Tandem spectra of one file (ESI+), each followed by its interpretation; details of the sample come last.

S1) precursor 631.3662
mz 401.2028; y 17; assignment C17H29N4O7+
mz 330.1655; y 34; assignment C14H24N3O6+
mz 215.1388; y 18; assignment C10H19N2O3+
mz 201.1232; y 60; assignment C9H17N2O3+
mz 201.0869; y 33; assignment C8H13N2O4+
mz 173.1283; y 80; assignment C8H17N2O2+
mz 173.0921; y 32; assignment C7H13N2O3+
mz 116.0708; y 29; assignment C5H10NO2+
mz 86.0969; y 100; assignment C5H12N+
mz 84.0449; y 15; assignment C4H6NO+
What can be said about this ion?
C28H51N6O10+; most likely C28H50N6O10 as [M+H]+. No structure assigned. Estimated probability 0.82. tR 287 s.

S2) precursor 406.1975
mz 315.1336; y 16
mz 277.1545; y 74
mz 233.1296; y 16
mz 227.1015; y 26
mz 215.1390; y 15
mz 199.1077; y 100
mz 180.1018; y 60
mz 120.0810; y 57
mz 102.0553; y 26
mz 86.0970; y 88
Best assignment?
Losses from the precursor: C5H7NO3 to 277.1545. By mass alone: 120.0810 C8H10N+, 102.0553 C4H8NO2+, 86.0970 C5H12N+. No formula scored well. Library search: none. tR 290 s.

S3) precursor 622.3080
mz 307.1287; y 19; assignment C15H19N2O5+
mz 247.1440; y 28; assignment C14H19N2O2+
mz 219.1491; y 36; assignment C13H19N2O+
mz 176.0917; y 22; assignment C7H14NO4+
mz 159.1127; y 19; assignment C7H15N2O2+
mz 130.0863; y 22; assignment C6H12NO2+
mz 120.0809; y 100; assignment C8H10N+
mz 116.0708; y 39; assignment C5H10NO2+
mz 86.0969; y 41; assignment C5H12N+
mz 84.0449; y 17; assignment C4H6NO+
What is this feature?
C29H44N5O10+; most likely C29H43N5O10 as [M+H]+. No structure assigned. Estimated probability 0.79. tR 284 s.

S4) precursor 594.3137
mz 213.1597; y 23; assignment C11H21N2O2+
mz 196.0968; y 56; assignment C10H14NO3+
mz 185.1648; y 41; assignment C10H21N2O+
mz 179.0701; y 21; assignment C10H11O3+
mz 136.0757; y 50; assignment C8H10NO+
mz 120.0810; y 52; assignment C8H10N+
mz 116.0708; y 51; assignment C5H10NO2+
mz 102.0553; y 18; assignment C4H8NO2+
mz 86.0970; y 100; assignment C5H12N+
mz 84.0450; y 22; assignment C4H6NO+
Annotation?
C28H44N5O9+; most likely C28H43N5O9 as [M+H]+. No structure assigned. Estimated probability 0.85. tR 289 s.

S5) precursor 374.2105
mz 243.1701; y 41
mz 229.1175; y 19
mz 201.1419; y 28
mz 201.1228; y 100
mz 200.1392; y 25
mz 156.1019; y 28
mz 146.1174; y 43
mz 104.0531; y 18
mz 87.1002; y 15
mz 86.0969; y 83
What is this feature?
By mass alone: 156.1019 C8H14NO2+, 146.1174 C7H16NO2+, 86.0969 C5H12N+. No formula scored well. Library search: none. tR 293 s.

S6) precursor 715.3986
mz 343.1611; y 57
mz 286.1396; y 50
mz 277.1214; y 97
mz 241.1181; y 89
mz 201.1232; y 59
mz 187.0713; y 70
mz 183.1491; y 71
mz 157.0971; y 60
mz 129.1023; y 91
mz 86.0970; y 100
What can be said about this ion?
By mass alone: 157.0971 C7H13N2O2+, 129.1023 C6H13N2O+, 86.0970 C5H12N+. No formula scored well. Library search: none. tR 289 s.

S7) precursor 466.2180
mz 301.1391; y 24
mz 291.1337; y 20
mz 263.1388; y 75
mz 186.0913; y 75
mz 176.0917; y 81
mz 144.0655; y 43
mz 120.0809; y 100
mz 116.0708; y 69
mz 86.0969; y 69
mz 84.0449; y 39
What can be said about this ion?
Losses from the precursor: C8H13NO5 to 263.1388. Tentative formulas, best first: C22H32N3O8+ (score 0.65, explains 94%). If right, neutral C22H31N3O8, [M+H]+. Under C22H32N3O8+: peaks explained: 301.1391 C13H21N2O6+, 291.1337 C15H19N2O4+, 263.1388 C14H19N2O3+, 186.0913 C12H12NO+, 176.0917 C7H14NO4+, 144.0655 C6H10NO3+, 120.0809 C8H10N+, 116.0708 C5H10NO2+, 86.0969 C5H12N+, 84.0449 C4H6NO+. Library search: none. tR 281 s.

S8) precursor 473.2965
mz 247.1286; y 26; assignment C10H19N2O5+
mz 243.1701; y 18; assignment C12H23N2O3+
mz 229.1180; y 53; assignment C10H17N2O4+
mz 227.1751; y 21; assignment C12H23N2O2+
mz 215.1027; y 15; assignment C9H15N2O4+
mz 199.1803; y 34; assignment C11H23N2O+
mz 176.0916; y 26; assignment C7H14NO4+
mz 116.0707; y 29; assignment C5H10NO2+
mz 86.0969; y 100; assignment C5H12N+
mz 84.0449; y 14; assignment C4H6NO+
What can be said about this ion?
C22H41N4O7+; most likely C22H40N4O7 as [M+H]+. No structure assigned. Estimated probability 0.89. tR 283 s.

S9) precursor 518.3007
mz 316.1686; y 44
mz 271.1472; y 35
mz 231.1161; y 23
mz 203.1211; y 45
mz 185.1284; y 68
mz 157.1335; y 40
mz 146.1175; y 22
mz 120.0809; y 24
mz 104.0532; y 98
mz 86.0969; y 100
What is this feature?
By mass alone: 157.1335 C8H17N2O+, 146.1175 C7H16NO2+, 120.0809 C8H10N+, 86.0969 C5H12N+. No formula scored well. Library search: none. tR 284 s.

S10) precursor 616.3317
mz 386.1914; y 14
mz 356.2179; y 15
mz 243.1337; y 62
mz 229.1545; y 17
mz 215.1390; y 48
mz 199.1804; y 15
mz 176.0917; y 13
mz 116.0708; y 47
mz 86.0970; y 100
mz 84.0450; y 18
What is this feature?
By mass alone: 116.0708 C5H10NO2+, 86.0970 C5H12N+, 84.0450 C4H6NO+. No formula scored well. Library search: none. tR 288 s.

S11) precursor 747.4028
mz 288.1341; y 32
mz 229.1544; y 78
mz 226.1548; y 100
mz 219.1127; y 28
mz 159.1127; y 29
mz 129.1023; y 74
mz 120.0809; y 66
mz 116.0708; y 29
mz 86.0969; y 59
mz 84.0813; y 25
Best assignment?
By mass alone: 159.1127 C7H15N2O2+, 129.1023 C6H13N2O+, 120.0809 C8H10N+, 116.0708 C5H10NO2+, 86.0969 C5H12N+, 84.0813 C5H10N+. No formula scored well. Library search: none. tR 281 s.

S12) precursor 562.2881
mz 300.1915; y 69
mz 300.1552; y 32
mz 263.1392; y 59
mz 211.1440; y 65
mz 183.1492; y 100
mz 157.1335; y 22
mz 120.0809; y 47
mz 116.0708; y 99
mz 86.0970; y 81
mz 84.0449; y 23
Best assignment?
By mass alone: 157.1335 C8H17N2O+, 120.0809 C8H10N+, 116.0708 C5H10NO2+, 86.0970 C5H12N+, 84.0449 C4H6NO+. Tentative formulas, best first: C30H41N3NaO6+ (score 0.12, explains 93%). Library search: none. tR 285 s.

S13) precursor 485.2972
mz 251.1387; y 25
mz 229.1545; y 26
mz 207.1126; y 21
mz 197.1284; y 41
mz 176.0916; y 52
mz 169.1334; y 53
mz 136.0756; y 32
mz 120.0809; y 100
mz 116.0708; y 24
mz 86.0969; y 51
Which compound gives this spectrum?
By mass alone: 169.1334 C9H17N2O+, 136.0756 C8H10NO+, 120.0809 C8H10N+, 116.0708 C5H10NO2+, 86.0969 C5H12N+. No formula scored well. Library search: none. tR 279 s.

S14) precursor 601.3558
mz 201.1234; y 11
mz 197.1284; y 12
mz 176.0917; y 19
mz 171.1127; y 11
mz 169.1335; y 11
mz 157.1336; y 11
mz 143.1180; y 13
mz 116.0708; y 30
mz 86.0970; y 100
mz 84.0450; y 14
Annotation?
By mass alone: 171.1127 C8H15N2O2+, 169.1335 C9H17N2O+, 157.1336 C8H17N2O+, 143.1180 C7H15N2O+, 116.0708 C5H10NO2+, 86.0970 C5H12N+, 84.0450 C4H6NO+. Tentative formulas, best first: C27H49N6O9+ (score 0.10, explains 100%). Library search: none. tR 290 s.

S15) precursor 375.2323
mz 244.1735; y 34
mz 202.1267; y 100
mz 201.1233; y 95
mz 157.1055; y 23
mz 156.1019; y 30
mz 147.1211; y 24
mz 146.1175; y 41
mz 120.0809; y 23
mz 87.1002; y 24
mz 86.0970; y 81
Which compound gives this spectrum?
C17H32N3O6+; most likely C17H31N3O6 as [M+H]+. No structure assigned. What was isolated is the M+1 isotope of that ion. Estimated probability 0.79. tR 291 s.

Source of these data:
Source given for the study: environmental samples
Acquired on: Q Exactive
Method: IODA acquisition, positive mode
Material: seawater dissolved organic matter
Dataset: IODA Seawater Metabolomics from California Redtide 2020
